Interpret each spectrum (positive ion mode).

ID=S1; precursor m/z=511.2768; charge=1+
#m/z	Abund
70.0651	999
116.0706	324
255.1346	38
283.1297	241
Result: Ranked ion formulas (unconfirmed): C24H39N4O8+ (100% of fragment height). Low-mass fragments fit 116.0706 C5H10NO2+, 70.0651 C4H8N+. Observed at 335 s.

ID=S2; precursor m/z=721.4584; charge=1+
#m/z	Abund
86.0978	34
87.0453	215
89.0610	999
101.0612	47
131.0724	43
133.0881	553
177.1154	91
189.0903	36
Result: Ion formula probably C33H69O16+. This ion alone may not settle the call. Observed at 340 s.

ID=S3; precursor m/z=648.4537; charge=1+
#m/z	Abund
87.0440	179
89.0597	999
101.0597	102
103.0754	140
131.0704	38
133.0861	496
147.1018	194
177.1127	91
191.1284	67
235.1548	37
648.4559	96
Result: Ion C30H66NO13+, likely [M+NH4]+ of C30H62O13; structure open. Observed at 341 s.
Assigned peaks: 87.0440 C4H7O2+ | 89.0597 C4H9O2+ | 101.0597 C5H9O2+ | 103.0754 C5H11O2+ | 147.1018 C7H15O3+ | 177.1127 C8H17O4+ | 191.1284 C9H19O4+ | 648.4559 C30H66NO13+ precursor

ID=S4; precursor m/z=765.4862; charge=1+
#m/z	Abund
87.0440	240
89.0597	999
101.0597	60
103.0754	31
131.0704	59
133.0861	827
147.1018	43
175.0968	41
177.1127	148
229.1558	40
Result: Low-mass fragments fit 131.0704 C6H11O3+, 101.0597 C5H9O2+, 89.0597 C4H9O2+, 87.0440 C4H7O2+. Observed at 344 s.

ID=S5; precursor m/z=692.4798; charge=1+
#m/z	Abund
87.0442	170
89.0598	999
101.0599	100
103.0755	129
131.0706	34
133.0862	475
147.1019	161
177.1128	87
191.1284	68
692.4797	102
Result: Ion C32H70NO14+, likely [M+NH4]+ of C32H66O14; structure open. Class: Organooxygen compounds. Observed at 347 s.
Assigned peaks: 87.0442 C4H7O2+ | 89.0598 C4H9O2+ | 101.0599 C5H9O2+ | 103.0755 C5H11O2+ | 147.1019 C7H15O3+ | 177.1128 C8H17O4+ | 191.1284 C9H19O4+ | 692.4797 C32H70NO14+ precursor

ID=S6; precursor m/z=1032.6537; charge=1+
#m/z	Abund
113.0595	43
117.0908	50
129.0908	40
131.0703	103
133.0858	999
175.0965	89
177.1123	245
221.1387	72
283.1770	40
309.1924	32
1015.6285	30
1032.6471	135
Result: Low-mass fragments fit 131.0703 C6H11O3+. Observed at 350 s.

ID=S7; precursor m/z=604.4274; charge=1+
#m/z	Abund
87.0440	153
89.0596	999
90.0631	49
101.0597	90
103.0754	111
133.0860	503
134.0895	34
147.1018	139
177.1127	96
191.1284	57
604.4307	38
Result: Ion C28H62NO12+, likely [M+NH4]+ of C28H58O12; structure open. Class: Organooxygen compounds. Observed at 340 s.
Assigned peaks: 87.0440 C4H7O2+ | 89.0596 C4H9O2+ | 101.0597 C5H9O2+ | 103.0754 C5H11O2+ | 147.1018 C7H15O3+ | 177.1127 C8H17O4+ | 191.1284 C9H19O4+ | 604.4307 C28H62NO12+ precursor

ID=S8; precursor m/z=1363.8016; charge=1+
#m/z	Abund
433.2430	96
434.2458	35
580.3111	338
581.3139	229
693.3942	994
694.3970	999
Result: Ion formula probably C70H108N12NaO14+. This ion alone may not settle the call. Much of the strong signal is not assigned to this ion. Observed at 339 s.

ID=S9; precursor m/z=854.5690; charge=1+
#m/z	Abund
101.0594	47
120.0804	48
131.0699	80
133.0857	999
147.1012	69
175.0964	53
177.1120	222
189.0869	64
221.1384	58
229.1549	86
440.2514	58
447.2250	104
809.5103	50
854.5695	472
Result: Ion formula probably C39H84NO18+. Observed at 347 s.
Assigned peaks: 101.0594 C5H9O2+ | 131.0699 C6H11O3+ | 147.1012 C7H15O3+ | 175.0964 C8H15O4+ | 177.1120 C8H17O4+ | 221.1384 C10H21O5+ | 447.2250 C24H33NO7+• | 809.5103 C37H77O18+ (C2H7N lost) | 854.5695 C39H84NO18+ precursor

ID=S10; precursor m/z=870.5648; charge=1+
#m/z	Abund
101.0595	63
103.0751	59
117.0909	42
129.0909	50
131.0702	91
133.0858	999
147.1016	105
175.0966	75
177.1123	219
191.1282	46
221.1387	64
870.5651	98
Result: Low-mass fragments fit 147.1016 C7H15O3+, 131.0702 C6H11O3+, 103.0751 C5H11O2+, 101.0595 C5H9O2+. Observed at 349 s.

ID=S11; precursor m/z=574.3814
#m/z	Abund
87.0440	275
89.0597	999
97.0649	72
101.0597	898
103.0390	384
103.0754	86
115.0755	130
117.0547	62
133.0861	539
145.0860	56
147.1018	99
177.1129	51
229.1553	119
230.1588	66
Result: Ion formula probably C26H56NO12+. This spectrum alone may not be enough to confirm it. Observed at 343 s.
Assigned peaks: 87.0440 C4H7O2+ | 89.0597 C4H9O2+ | 97.0649 C6H9O+ | 101.0597 C5H9O2+ | 103.0390 C4H7O3+ | 103.0754 C5H11O2+ | 115.0755 C6H11O2+ | 117.0547 C5H9O3+ | 145.0860 C7H13O3+ | 147.1018 C7H15O3+ | 177.1129 C8H17O4+
Ranked candidates for C26H52O12 [M+NH4]+: C=CCOCCOCCOCCOCCOCCOCCOCCOCCOCCOCCOCCOC: 27% | COCCOCCOCCOCCOCCOCCOCCOCCOCCOCCOC1CCCCO1: 3% | COCCOCCOCCOCCOCCOCCOCCOCCOCCOCCC(=O)OC(C)(C)C: 3% | not listed: 67%

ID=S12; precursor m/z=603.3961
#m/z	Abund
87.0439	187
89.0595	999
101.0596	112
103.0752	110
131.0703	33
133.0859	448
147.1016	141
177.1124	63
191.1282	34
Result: [M+H]+ of C28H58O13; a weak lead is OCCOCCOCCOCCOCCOCCCCOCCCCOCCOCCOCCOCCOCCO or something close to it. Observed at 340 s.
Assigned peaks: 87.0439 C4H7O2+ | 89.0595 C4H9O2+ | 101.0596 C5H9O2+ | 103.0752 C5H11O2+ | 147.1016 C7H15O3+ | 177.1124 C8H17O4+

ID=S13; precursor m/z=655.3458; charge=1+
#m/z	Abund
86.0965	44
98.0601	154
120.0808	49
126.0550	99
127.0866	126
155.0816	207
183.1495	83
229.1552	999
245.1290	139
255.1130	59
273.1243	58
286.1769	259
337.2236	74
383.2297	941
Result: Ion formula probably C32H51N2O12+. This ion alone may not settle the call. Observed at 347 s.
Assigned peaks: 86.0965 C5H12N+ | 98.0601 C5H8NO+ | 120.0808 C8H10N+ | 126.0550 C6H8NO2+ | 127.0866 C6H11N2O+ | 155.0816 C7H11N2O2+ | 183.1495 C10H19N2O+ | 229.1552 C11H21N2O3+ | 245.1290 C14H17N2O2+ | 255.1130 C15H15N2O2+ | 273.1243 C15H17N2O3+ | 383.2297 C20H33NO6+•

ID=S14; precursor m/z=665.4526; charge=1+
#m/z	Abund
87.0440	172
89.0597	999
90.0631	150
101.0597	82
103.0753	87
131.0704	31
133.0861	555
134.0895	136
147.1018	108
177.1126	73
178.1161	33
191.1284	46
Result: Ion C30H66NO14+, likely [M+NH4]+ of C30H62O14; structure open. The selected precursor is its M+1 isotope peak. Observed at 349 s.

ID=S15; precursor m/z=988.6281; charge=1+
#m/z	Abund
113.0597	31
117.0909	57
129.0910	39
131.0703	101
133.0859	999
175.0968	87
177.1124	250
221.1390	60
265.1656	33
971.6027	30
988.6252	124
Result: Ion formula probably C44H94NO22+. Observed at 345 s.
Assigned peaks: 117.0909 C6H13O2+ | 131.0703 C6H11O3+ | 175.0968 C8H15O4+ | 177.1124 C8H17O4+ | 221.1390 C10H21O5+ | 988.6252 C44H94NO22+ precursor

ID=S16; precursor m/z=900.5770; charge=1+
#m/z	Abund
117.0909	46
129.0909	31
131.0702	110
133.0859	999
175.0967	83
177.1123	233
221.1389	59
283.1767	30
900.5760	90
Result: Low-mass fragments fit 131.0702 C6H11O3+. Observed at 335 s.

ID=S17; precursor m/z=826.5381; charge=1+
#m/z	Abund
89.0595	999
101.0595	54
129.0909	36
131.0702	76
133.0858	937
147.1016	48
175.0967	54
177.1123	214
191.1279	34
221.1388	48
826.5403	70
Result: Ion C37H80NO18+, likely [M+NH4]+ of C37H76O18; structure open. Observed at 348 s.
Assigned peaks: 89.0595 C4H9O2+ | 101.0595 C5H9O2+ | 131.0702 C6H11O3+ | 147.1016 C7H15O3+ | 175.0967 C8H15O4+ | 177.1123 C8H17O4+ | 221.1388 C10H21O5+ | 826.5403 C37H80NO18+ precursor
Ranked candidates for C37H76O18 [M+NH4]+: CCCOCCOCCOCCOCCOCCOCCOCCOCCOCCOCCOCCOCCOCCOCCOCCOCCOCCO: 30% | not listed: 70%

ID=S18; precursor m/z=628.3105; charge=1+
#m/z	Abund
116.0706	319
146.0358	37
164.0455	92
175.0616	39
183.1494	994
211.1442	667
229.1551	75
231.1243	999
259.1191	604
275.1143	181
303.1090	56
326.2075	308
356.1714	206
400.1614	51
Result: Ion C30H42N7O8+, likely [M+H]+ of C30H41N7O8; structure open. Observed at 345 s.
Assigned peaks: 116.0706 C5H10NO2+ | 164.0455 C7H6N3O2+ | 183.1494 C10H19N2O+ | 211.1442 C11H19N2O2+ | 229.1551 C11H21N2O3+ | 231.1243 C12H15N4O+ | 259.1191 C13H15N4O2+ | 275.1143 C13H15N4O3+ | 303.1090 C14H15N4O4+ | 326.2075 C16H28N3O4+ | 400.1614 C19H22N5O5+

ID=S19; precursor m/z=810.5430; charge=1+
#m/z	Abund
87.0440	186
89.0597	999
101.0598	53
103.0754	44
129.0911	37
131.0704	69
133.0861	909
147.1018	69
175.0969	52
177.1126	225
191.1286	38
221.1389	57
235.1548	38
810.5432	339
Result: Low-mass fragments fit 147.1018 C7H15O3+, 131.0704 C6H11O3+, 101.0598 C5H9O2+, 89.0597 C4H9O2+, 87.0440 C4H7O2+. Observed at 341 s.

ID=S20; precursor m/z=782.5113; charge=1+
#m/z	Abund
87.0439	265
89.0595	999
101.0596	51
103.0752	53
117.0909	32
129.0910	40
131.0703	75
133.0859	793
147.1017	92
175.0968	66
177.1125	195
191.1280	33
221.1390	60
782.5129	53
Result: Ion formula probably C35H76NO17+. Observed at 338 s.
Assigned peaks: 87.0439 C4H7O2+ | 89.0595 C4H9O2+ | 101.0596 C5H9O2+ | 103.0752 C5H11O2+ | 129.0910 C7H13O2+ | 131.0703 C6H11O3+ | 147.1017 C7H15O3+ | 175.0968 C8H15O4+ | 177.1125 C8H17O4+ | 221.1390 C10H21O5+ | 782.5129 C35H76NO17+ precursor

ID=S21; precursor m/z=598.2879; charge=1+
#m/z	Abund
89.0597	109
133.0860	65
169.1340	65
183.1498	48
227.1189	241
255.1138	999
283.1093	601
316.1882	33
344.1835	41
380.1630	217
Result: Ion C30H40N5O8+, likely [M+H]+ of C30H39N5O8; structure open. Observed at 347 s.
Assigned peaks: 169.1340 C9H17N2O+ | 183.1498 C10H19N2O+ | 227.1189 C14H15N2O+ | 255.1138 C15H15N2O2+ | 380.1630 C23H24O5+•

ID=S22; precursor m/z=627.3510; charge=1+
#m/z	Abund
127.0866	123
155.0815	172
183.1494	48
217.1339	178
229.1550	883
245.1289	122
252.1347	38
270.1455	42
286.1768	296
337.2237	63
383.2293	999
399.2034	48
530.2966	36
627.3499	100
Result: Likely Isoleucine, L-prolyl-phenylalanyl-prolylglycyl-prolyl-, CCC(C)C(NC(=O)C1CCCN1C(=O)CNC(=O)C1CCCN1C(=O)C(Cc1ccccc1)NC(=O)C1CCCN1)C(=O)O or a close isomer (C32H46N6O7, [M+H]+). Class: Polypeptides. Observed at 334 s.
Assigned peaks: 127.0866 C6H11N2O+ | 155.0815 C7H11N2O2+ | 183.1494 C10H19N2O+ | 217.1339 C13H17N2O+ | 229.1550 C11H21N2O3+ | 245.1289 C14H17N2O2+ | 270.1455 C12H20N3O4+ | 286.1768 C13H24N3O4+ | 337.2237 C17H29N4O3+ | 383.2293 C18H31N4O5+ | 399.2034 C21H27N4O4+ | 627.3499 C32H47N6O7+ precursor
Ranked candidates for C32H46N6O7 [M+H]+: Isoleucine, L-prolyl-phenylalanyl-prolylglycyl-prolyl-, CCC(C)C(NC(=O)C1CCCN1C(=O)CNC(=O)C1CCCN1C(=O)C(Cc1ccccc1)NC(=O)C1CCCN1)C(=O)O: 72% | CC(C)CC(NC(=O)C1CCCN1C(=O)CNC(=O)C1CCCN1C(=O)C(Cc1ccccc1)NC(=O)C1CCCN1)C(=O)O (in silico): 3% | not listed: 25%

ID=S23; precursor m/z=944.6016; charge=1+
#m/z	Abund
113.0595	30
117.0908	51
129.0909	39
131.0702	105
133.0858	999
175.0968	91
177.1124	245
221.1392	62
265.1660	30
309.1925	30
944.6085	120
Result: Low-mass fragments fit 131.0702 C6H11O3+, 117.0908 C6H13O2+. Observed at 340 s.

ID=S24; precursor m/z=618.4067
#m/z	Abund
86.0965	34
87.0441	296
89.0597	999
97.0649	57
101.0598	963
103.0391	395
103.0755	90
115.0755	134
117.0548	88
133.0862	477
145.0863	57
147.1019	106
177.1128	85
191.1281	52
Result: Ranked ion formulas (unconfirmed): C28H60NO13+ (96% of fragment height). Low-mass fragments fit 147.1019 C7H15O3+, 145.0863 C7H13O3+, 117.0548 C5H9O3+, 115.0755 C6H11O2+, 103.0755 C5H11O2+, 103.0391 C4H7O3+, 101.0598 C5H9O2+, 97.0649 C6H9O+, 89.0597 C4H9O2+, 87.0441 C4H7O2+. Observed at 348 s.

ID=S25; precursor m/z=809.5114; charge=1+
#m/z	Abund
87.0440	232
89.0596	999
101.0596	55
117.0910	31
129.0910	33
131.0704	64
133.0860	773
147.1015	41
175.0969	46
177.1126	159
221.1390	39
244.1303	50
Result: Ion formula probably C37H77O18+. This ion alone may not settle the call. Observed at 348 s.
Assigned peaks: 87.0440 C4H7O2+ | 89.0596 C4H9O2+ | 101.0596 C5H9O2+ | 131.0704 C6H11O3+ | 147.1015 C7H15O3+ | 175.0969 C8H15O4+ | 177.1126 C8H17O4+

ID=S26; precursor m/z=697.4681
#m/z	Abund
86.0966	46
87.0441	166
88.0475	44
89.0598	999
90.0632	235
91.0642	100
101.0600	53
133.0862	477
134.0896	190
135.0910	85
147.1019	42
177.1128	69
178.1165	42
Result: Low-mass fragments fit 101.0600 C5H9O2+, 89.0598 C4H9O2+, 87.0441 C4H7O2+. Observed at 331 s.

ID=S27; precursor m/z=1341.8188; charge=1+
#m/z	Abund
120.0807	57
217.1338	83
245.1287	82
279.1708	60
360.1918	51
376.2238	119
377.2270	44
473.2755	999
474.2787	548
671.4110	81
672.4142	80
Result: Ion formula probably C70H109N12O14+. Observed at 338 s.
Assigned peaks: 120.0807 C8H10N+ | 217.1338 C13H17N2O+ | 245.1287 C14H17N2O2+ | 279.1708 C15H23N2O3+ | 360.1918 C19H26N3O4+
Ranked candidates for C35H54N6O7 [2M+H]+: CC(C)CC(NC(=O)C(Cc1ccccc1)NC(=O)C1CCCN1C(=O)C1CCCN1C(=O)C(NC(=O)C(N)C(C)C)C(C)C)C(=O)O: 30% | CCC(C)C(NC(=O)C(Cc1ccccc1)NC(=O)C1CCCN1C(=O)C1CCCN1C(=O)C(NC(=O)C(N)C(C)C)C(C)C)C(=O)O (in silico): 8% | not listed: 62%

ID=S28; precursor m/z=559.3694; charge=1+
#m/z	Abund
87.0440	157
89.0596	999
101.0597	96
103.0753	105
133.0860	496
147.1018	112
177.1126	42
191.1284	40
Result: Ion formula probably C26H55O12+. Class: Organooxygen compounds. Observed at 337 s.
Assigned peaks: 87.0440 C4H7O2+ | 89.0596 C4H9O2+ | 101.0597 C5H9O2+ | 103.0753 C5H11O2+ | 147.1018 C7H15O3+ | 177.1126 C8H17O4+

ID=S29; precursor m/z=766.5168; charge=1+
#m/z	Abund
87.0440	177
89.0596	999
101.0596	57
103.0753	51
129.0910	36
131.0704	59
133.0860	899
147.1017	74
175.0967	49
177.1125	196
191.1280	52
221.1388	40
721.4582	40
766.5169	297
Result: Ion C35H76NO16+, likely [M+NH4]+ of C35H72O16; structure open. This scan alone may not settle the call. Observed at 335 s.
Assigned peaks: 87.0440 C4H7O2+ | 89.0596 C4H9O2+ | 101.0596 C5H9O2+ | 103.0753 C5H11O2+ | 131.0704 C6H11O3+ | 147.1017 C7H15O3+ | 175.0967 C8H15O4+ | 177.1125 C8H17O4+ | 191.1280 C9H19O4+ | 766.5169 C35H76NO16+ precursor

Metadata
Source: Escherichia coli
MS platform: Orbitrap ID-X
Preparation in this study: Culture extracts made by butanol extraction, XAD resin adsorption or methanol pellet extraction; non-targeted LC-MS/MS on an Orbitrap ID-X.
Run details: medium: M20; extract: XAD resin; method: Orbitrap ID-X LC-MS/MS
Study: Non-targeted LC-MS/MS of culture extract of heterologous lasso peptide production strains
